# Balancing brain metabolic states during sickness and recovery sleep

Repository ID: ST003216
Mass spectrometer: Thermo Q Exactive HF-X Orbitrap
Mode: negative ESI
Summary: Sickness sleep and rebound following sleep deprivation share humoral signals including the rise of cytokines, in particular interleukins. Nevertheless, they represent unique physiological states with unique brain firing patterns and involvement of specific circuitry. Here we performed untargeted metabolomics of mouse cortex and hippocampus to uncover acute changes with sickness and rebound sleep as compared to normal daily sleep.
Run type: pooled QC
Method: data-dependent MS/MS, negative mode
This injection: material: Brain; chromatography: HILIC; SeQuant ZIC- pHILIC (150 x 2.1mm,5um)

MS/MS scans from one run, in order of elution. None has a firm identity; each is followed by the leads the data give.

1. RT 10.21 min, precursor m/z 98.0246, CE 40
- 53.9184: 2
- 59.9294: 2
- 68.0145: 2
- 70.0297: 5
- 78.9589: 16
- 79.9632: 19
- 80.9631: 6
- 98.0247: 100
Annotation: The ion is C4H4NO2-.

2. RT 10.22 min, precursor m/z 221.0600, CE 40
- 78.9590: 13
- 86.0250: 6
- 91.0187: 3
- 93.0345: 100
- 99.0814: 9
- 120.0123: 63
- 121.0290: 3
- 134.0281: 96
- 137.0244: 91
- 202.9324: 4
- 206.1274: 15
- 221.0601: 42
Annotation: [M-H]- of C7H14N2O4S; a weak lead is Cystathionine, NC(CCSCC(N)C(=O)O)C(=O)O or something close to it.
Peaks:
  221.0601 C7H13N2O4S- (precursor)
  137.0244 C7H5O3-
  134.0281 C4H8NO2S-
  120.0123 C3H6NO2S-
  99.0814 C6H11O-
  93.0345 C6H5O-
  86.0250 C3H4NO2-
Candidates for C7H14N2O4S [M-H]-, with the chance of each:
  Cystathionine, NC(CCSCC(N)C(=O)O)C(=O)O 0.47
  something else 0.53

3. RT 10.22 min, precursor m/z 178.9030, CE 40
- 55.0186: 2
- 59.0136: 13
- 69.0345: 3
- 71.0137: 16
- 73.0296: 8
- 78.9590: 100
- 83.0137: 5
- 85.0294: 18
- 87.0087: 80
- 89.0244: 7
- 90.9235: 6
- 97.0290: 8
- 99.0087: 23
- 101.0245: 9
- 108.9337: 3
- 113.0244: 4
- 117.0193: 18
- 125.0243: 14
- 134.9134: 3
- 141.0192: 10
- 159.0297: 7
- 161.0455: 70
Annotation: Not annotated. The spectrum may be mixed.

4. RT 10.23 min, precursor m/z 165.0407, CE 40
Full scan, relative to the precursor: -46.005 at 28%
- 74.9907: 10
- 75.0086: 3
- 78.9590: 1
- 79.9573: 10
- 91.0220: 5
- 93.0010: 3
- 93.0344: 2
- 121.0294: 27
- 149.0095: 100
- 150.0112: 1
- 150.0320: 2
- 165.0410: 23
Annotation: Tentative formulas, best first: C6H13OS2- 0.47.

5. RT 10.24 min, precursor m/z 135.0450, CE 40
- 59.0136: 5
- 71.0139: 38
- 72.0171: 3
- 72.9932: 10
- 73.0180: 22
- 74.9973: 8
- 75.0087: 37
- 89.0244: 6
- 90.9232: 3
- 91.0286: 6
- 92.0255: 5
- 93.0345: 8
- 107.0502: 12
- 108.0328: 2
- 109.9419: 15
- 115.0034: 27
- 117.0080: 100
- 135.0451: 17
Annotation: Likely formula C8H8O2 ([M-H]-, ion C8H7O2-). Much of the strong signal is not assigned to this ion. The spectrum may be mixed.

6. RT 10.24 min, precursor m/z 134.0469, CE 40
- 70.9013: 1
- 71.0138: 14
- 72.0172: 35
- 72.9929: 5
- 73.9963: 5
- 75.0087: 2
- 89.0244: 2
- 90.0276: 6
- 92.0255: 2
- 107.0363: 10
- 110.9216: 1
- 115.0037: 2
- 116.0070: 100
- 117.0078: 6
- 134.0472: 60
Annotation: The ion is C5H4N5-. Much of the strong signal is not assigned to this ion. The spectrum may be mixed.

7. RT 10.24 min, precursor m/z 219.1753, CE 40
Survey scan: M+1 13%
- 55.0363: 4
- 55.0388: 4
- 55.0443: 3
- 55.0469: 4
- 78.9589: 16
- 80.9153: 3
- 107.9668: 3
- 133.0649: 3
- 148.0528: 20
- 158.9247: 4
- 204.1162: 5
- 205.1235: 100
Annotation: Ion formula probably C15H23O-. Much of the strong signal is not assigned to this ion.

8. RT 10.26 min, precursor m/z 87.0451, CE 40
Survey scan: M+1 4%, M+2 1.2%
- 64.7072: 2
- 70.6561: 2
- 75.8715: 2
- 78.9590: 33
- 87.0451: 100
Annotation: Ion formula probably C4H7O2-. This scan alone may not settle the call.

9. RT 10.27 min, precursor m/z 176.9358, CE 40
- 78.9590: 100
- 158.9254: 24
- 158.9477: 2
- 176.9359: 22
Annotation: Reads as inorganic or metal-containing ion. This scan alone may not settle the call.

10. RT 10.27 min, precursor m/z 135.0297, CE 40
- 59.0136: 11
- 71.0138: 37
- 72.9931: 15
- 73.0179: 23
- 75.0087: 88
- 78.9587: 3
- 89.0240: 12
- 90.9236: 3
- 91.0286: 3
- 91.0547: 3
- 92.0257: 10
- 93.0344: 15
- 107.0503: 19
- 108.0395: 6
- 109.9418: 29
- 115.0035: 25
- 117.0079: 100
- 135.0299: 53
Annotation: The ion is C4H7O5-. This scan alone may not settle the call. The spectrum may be mixed.

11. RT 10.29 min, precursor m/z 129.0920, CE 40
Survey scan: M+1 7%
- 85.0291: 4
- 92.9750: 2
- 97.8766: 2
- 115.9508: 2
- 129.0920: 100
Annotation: Likely formula C7H14O2 ([M-H]-, ion C7H13O2-).

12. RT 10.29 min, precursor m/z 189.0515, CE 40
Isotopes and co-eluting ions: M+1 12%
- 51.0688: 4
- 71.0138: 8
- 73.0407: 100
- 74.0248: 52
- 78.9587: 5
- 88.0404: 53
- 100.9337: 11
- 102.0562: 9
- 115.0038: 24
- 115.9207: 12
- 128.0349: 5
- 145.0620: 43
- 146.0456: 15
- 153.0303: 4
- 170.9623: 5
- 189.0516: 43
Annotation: [M-H]- of C6H10N2O5; probably Glycyl-dl-aspartic acid, NCC(=O)NC(CC(=O)O)C(=O)O or a near isomer.
Peaks:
  189.0516 C6H9N2O5- (precursor)
  153.0303 C6H5N2O3-
  146.0456 C5H8NO4-
  145.0620 C5H9N2O3-
  128.0349 C5H6NO3-
  115.0038 C4H3O4-
  102.0562 C4H8NO2-
  88.0404 C3H6NO2-
  74.0248 C2H4NO2-
  73.0407 C2H5N2O-
  71.0138 C3H3O2-
Candidates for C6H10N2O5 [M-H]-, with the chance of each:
  Glycyl-dl-aspartic acid, NCC(=O)NC(CC(=O)O)C(=O)O 0.73
  something else 0.27

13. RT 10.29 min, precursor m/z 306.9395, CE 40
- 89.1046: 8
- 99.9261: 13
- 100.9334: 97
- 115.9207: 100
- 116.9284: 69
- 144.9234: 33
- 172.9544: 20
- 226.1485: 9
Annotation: Reads as inorganic or metal-containing ion.

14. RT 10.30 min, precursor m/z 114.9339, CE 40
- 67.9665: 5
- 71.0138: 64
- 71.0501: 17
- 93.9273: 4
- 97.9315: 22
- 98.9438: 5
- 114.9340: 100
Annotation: No confident match or formula. The spectrum may be mixed.

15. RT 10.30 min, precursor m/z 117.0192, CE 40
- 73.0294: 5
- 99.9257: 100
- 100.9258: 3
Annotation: The ion is C4H5O4-. The spectrum may be mixed.

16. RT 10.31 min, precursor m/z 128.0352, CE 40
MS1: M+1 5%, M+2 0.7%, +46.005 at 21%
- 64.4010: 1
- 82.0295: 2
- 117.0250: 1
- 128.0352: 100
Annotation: The ion is C5H6NO3-. Another ion of the same compound would help confirm this.

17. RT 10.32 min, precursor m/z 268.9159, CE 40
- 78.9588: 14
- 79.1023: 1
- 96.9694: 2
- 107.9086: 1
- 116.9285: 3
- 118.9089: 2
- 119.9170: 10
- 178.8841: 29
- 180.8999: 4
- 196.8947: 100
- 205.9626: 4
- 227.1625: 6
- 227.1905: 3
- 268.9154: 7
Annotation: Reads as inorganic or metal-containing ion.

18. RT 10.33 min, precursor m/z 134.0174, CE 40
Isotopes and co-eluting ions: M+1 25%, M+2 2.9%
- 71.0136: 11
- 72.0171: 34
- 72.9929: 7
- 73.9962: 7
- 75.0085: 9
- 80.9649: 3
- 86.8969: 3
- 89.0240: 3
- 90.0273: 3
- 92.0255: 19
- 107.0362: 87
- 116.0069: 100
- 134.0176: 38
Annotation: The ion is C4H5O5-. The selected precursor is its M+1 isotope peak.

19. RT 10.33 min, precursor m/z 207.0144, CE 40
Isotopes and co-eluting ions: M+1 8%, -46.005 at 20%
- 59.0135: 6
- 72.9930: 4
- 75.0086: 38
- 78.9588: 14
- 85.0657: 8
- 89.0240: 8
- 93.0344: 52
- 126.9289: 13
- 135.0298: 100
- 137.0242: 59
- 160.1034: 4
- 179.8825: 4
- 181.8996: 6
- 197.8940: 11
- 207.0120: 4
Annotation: The ion is C6H7O8-.

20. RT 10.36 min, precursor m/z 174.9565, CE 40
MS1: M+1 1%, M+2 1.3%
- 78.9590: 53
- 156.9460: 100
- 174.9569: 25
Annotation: [M-H]- of CH6O6P2, probably Medronic acid, O=P(O)(O)CP(=O)(O)O.
Peaks:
  174.9569 CH5O6P2- (precursor)
  156.9460 CH3O5P2-
  78.9590 O3P- metaphosphate
Candidates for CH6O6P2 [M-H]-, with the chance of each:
  Medronic acid, O=P(O)(O)CP(=O)(O)O 0.81
  something else 0.19

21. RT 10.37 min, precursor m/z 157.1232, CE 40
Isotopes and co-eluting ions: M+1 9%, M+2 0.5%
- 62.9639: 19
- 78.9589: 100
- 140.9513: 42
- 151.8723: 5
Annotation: The ion is C9H17O2-. Much of the strong signal is not assigned to this ion.

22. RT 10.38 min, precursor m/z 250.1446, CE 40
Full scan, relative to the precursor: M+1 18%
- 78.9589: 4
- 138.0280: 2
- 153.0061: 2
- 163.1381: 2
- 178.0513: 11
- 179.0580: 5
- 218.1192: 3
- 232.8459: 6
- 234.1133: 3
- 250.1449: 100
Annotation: Likely formula C14H21NO3 ([M-H]-, ion C14H20NO3-).
Peaks:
  250.1449 C14H20NO3- (precursor)
  234.1133 C13H16NO3-
  218.1192 C13H16NO2-
  179.0580 C9H9NO3-•
  178.0513 C9H8NO3-
